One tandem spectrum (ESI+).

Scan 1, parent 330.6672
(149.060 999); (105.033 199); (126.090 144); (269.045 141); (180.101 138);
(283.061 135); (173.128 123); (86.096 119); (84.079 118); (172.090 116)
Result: Low-mass fragments fit 86.096 C5H12N+. RT 195 s.

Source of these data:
Organism: Homo sapiens
Instrument: maXis
Study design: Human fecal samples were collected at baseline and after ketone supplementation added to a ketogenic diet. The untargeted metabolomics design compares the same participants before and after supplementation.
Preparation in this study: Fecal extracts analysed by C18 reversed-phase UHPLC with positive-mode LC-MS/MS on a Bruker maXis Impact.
Material: feces
Treatment: baseline before ketone supplementation
Time: baseline
Method: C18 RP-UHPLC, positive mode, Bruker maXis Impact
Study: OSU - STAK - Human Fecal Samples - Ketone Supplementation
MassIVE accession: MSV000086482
